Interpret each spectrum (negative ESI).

spec = Spectrum(id="S1", precursor_mz=774.5281, ce=30, charge_state="1-", moz=[152.996, 198.017, 253.219, 255.234, 267.196, 267.233, 268.236, 269.248, 281.248, 281.285, 282.254, 524.297, 701.563, 774.529], abundance=[0.026, 0.037, 0.108, 0.147, 0.036, 1.000, 0.040, 0.316, 0.570, 0.037, 0.059, 0.029, 0.188, 0.288], label=["", "", "", "C16H31O2-", "", "C17H31O2-", "", "C17H33O2-", "C18H33O2-", "", "", "", "", "C41H77NO10P- precursor"])
ID: Ion C41H77NO10P-, likely [M-H]- of C41H78NO10P; structure open. Class: Glycerophospholipids. RT 11.3 min.

spec = Spectrum(id="S2", precursor_mz=662.4761, ce=30, moz=[84.924, 155.059, 163.201, 199.171, 227.202, 255.234], abundance=[0.372, 0.332, 0.303, 0.517, 1.000, 0.669], label=["", "C7H9NO3-•", "", "C12H23O2-", "C14H27O2-", ""])
ID: Tentatively CCCCCCCCCCCCCCC(=O)OCC(COP(=O)(O)OCCCN)OC(=O)CCCCCCCCCCCCC or a related isomer (C35H70NO8P, [M-H]-). Class: Glycerophospholipids. RT 11.3 min.

spec = Spectrum(id="S3", precursor_mz=313.1292, ce=30, moz=[59.014, 91.022, 272.082, 295.229], abundance=[1.000, 0.297, 0.214, 0.213], label=["C2H3O2-", "", "", ""])
ID: Ion formula probably C15H21O7-. This scan alone may not settle the call. The spectrum may be mixed. RT 11.3 min.

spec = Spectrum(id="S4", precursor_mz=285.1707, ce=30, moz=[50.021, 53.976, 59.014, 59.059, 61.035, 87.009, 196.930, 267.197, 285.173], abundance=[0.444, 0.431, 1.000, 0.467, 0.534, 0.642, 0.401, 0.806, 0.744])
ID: Ion formula probably C15H25O5-. This scan alone may not settle the call. The spectrum may be mixed. RT 11.3 min.

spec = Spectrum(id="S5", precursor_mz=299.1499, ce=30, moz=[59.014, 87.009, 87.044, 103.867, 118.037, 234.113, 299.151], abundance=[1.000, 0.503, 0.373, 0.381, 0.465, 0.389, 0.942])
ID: The ion is C15H23O6-. This scan alone may not settle the call. The spectrum may be mixed. RT 11.3 min.

spec = Spectrum(id="S6", precursor_mz=287.1136, ce=30, moz=[59.014, 60.995, 203.974, 227.876, 227.974, 287.113], abundance=[1.000, 0.050, 0.081, 0.056, 0.123, 0.121], label=["C2H3O2-", "", "", "", "", "C13H19O7- precursor"])
ID: Ion formula probably C13H19O7-. The spectrum may be mixed. RT 11.3 min.

spec = Spectrum(id="S7", precursor_mz=253.1444, ce=30, moz=[72.008, 80.978, 155.051, 209.155, 210.958], abundance=[0.124, 0.124, 0.135, 1.000, 0.115], label=["", "", "C11H7O-", "C13H21O2-", ""])
ID: Ion C14H21O4-, likely [M-H]- of C14H22O4; structure open. The spectrum may be mixed. RT 11.3 min.
Candidates for C14H22O4 [M-H]-, with the chance of each: 26% C=C1C(=O)OC(CCCCCCCC)C1C(=O)O; 74% other

spec = Spectrum(id="S8", precursor_mz=287.1499, ce=30, moz=[59.014, 99.045, 120.157, 132.044, 202.843, 203.971, 227.974, 228.982], abundance=[1.000, 0.049, 0.043, 0.039, 0.039, 0.098, 0.146, 0.056], label=["C2H3O2-", "C5H7O2-", "", "", "", "", "", ""])
ID: Ion formula probably C14H23O6-. The spectrum may be mixed. RT 11.3 min.

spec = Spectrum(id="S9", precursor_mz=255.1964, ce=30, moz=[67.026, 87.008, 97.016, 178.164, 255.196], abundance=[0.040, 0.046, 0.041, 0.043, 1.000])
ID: The ion is C15H27O3-. The spectrum may be mixed. RT 11.3 min.

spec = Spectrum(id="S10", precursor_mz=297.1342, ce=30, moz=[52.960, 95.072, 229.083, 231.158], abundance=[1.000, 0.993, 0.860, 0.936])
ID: Ion formula probably C15H21O6-. This scan alone may not settle the call. The spectrum may be mixed. RT 11.3 min.

spec = Spectrum(id="S11", precursor_mz=473.2389, ce=30, moz=[59.014, 73.894], abundance=[1.000, 0.164], label=["C2H3O2-", ""])
ID: Ion formula probably C23H37O10-. This ion alone may not settle the call. The spectrum may be mixed. RT 11.3 min.

spec = Spectrum(id="S12", precursor_mz=415.1969, ce=30, moz=[59.014, 87.009, 106.918, 143.071, 246.747, 276.937], abundance=[1.000, 0.203, 0.130, 0.218, 0.139, 0.142], label=["C2H3O2-", "C3H3O3-", "", "C7H11O3-", "", ""])
ID: Ion formula probably C20H31O9-. The spectrum may be mixed. RT 11.3 min.

spec = Spectrum(id="S13", precursor_mz=315.1812, ce=30, moz=[54.905, 57.034, 59.014, 82.111, 87.009, 192.244, 255.232, 270.247, 308.766, 315.183], abundance=[0.111, 0.182, 1.000, 0.115, 0.251, 0.099, 0.110, 0.122, 0.107, 0.307], label=["", "C3H5O-", "C2H3O2-", "", "C3H3O3-", "", "", "", "", "C16H27O6- precursor"])
ID: Ion formula probably C16H27O6-. This scan alone may not settle the call. The spectrum may be mixed. RT 11.3 min.

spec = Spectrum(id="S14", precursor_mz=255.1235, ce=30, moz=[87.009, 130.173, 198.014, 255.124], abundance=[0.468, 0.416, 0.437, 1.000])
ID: Ion formula probably C13H19O5-. The spectrum may be mixed. RT 11.2 min.

spec = Spectrum(id="S15", precursor_mz=297.2434, ce=30, charge_state="1-", moz=[59.014, 87.008, 297.244], abundance=[0.055, 0.052, 1.000], label=["C2H3O2-", "C3H3O3-", "C18H33O3- precursor"])
ID: Ion C18H33O3-, likely [M-H]- of C18H34O3; structure open. This scan alone may not settle the call. RT 11.3 min.

spec = Spectrum(id="S16", precursor_mz=313.1655, ce=30, moz=[59.014, 87.009, 91.022, 109.993, 236.937, 255.197, 313.167], abundance=[1.000, 0.265, 0.429, 0.166, 0.184, 0.273, 0.352], label=["C2H3O2-", "C3H3O3-", "", "", "", "", "C16H25O6- precursor"])
ID: Ion formula probably C16H25O6-. This scan alone may not settle the call. The spectrum may be mixed. RT 11.3 min.

spec = Spectrum(id="S17", precursor_mz=413.2178, ce=30, moz=[59.014, 88.012, 99.046, 207.859, 233.847, 392.732], abundance=[1.000, 0.277, 0.299, 0.283, 0.315, 0.268], label=["C2H3O2-", "", "C5H7O2-", "", "", ""])
ID: Ion formula probably C21H33O8-. This scan alone may not settle the call. The spectrum may be mixed. RT 11.2 min.

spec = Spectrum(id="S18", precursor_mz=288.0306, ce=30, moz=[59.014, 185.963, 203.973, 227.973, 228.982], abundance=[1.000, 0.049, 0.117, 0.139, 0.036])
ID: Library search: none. Candidate ion formulas, none certain: C11H12Cl2N3O2-, score 0.65. The first would be C11H13Cl2N3O2 as [M-H]-. If C11H12Cl2N3O2-: peaks explained: 227.973 C8H4Cl2N3O-, 203.973 C6H4Cl2N3O-, 185.963 C6H2Cl2N3-, 59.014 C2H3O2-. The spectrum may be mixed. RT 11.2 min.

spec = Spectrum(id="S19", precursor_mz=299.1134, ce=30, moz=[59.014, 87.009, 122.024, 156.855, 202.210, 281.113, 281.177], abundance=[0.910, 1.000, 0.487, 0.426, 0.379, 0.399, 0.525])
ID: Ion formula probably C14H19O7-. This scan alone may not settle the call. The spectrum may be mixed. RT 11.3 min.

spec = Spectrum(id="S20", precursor_mz=503.2859, ce=30, charge_state="1-", moz=[59.014, 97.066, 121.927, 238.246, 452.277], abundance=[1.000, 0.361, 0.277, 0.313, 0.303], label=["C2H3O2-", "C6H9O-", "", "", ""])
ID: Ion formula probably C25H43O10-. This ion alone may not settle the call. The spectrum may be mixed. RT 11.3 min.

spec = Spectrum(id="S21", precursor_mz=317.1240, ce=30, moz=[57.035, 59.014, 73.029, 87.009, 99.045, 113.060, 143.072, 257.139], abundance=[0.199, 1.000, 0.238, 0.274, 0.577, 0.155, 0.161, 0.206], label=["C3H5O-", "C2H3O2-", "C3H5O2-", "C3H3O3-", "C5H7O2-", "C6H9O2-", "C7H11O3-", ""])
ID: Ion formula probably C14H21O8-. The spectrum may be mixed. RT 11.3 min.

spec = Spectrum(id="S22", precursor_mz=445.2440, ce=30, moz=[59.014, 83.035, 113.061, 308.894], abundance=[1.000, 0.172, 0.237, 0.161], label=["C2H3O2-", "", "C6H9O2-", ""])
ID: Ion formula probably C22H37O9-. The spectrum may be mixed. RT 11.3 min.

spec = Spectrum(id="S23", precursor_mz=489.2339, ce=30, charge_state="1-", moz=[59.014, 81.034, 87.009, 121.839, 124.006], abundance=[1.000, 0.307, 0.535, 0.271, 0.275], label=["C2H3O2-", "C5H5O-", "C3H3O3-", "", ""])
ID: Ion formula probably C23H37O11-. This scan alone may not settle the call. The spectrum may be mixed. RT 11.3 min.

spec = Spectrum(id="S24", precursor_mz=435.2232, ce=30, charge_state="1-", moz=[57.034, 59.014, 73.056, 97.066], abundance=[0.397, 1.000, 0.293, 0.345], label=["C3H5O-", "C2H3O2-", "", "C6H9O-"])
ID: Ion formula probably C20H35O10-. RT 11.2 min.

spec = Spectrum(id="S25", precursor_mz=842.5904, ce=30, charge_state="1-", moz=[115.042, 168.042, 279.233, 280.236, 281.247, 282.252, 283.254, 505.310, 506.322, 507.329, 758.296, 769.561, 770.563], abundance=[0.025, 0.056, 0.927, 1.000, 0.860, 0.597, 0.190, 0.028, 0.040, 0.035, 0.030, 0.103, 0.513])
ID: The ion is C46H85NO10P-. RT 11.3 min.

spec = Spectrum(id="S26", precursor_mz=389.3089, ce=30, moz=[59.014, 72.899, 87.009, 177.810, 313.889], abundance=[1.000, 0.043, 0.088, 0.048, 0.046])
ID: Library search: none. Candidate ion formulas, none certain: C22H45O3S-, score 0.40. The spectrum may be mixed. RT 11.3 min.

spec = Spectrum(id="S27", precursor_mz=371.1709, ce=30, moz=[55.903, 59.014, 87.009, 208.017, 235.759, 310.011], abundance=[0.191, 1.000, 0.245, 0.161, 0.162, 0.206], label=["", "C2H3O2-", "C3H3O3-", "", "", ""])
ID: The ion is C18H27O8-. This scan alone may not settle the call. The spectrum may be mixed. RT 11.2 min.

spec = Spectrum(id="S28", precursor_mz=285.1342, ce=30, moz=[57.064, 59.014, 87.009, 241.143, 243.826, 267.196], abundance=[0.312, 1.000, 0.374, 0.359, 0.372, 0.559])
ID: Ion formula probably C14H21O6-. This scan alone may not settle the call. The spectrum may be mixed. RT 11.3 min.

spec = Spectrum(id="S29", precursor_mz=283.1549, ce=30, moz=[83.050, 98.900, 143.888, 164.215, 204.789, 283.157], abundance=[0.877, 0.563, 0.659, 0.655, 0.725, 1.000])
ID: Ion formula probably C15H23O5-. The spectrum may be mixed. RT 11.3 min.

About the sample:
Acquired on: Thermo Orbitrap ID-X Tribrid
Run type: pooled QC
Method: negative mode lipidomics, C18
Run details: chromatography: Reversed phase; Thermo Accucore Vanquish C18+ UHPLC (100 x 2.1mm, 1.5um); material: Worms
Title: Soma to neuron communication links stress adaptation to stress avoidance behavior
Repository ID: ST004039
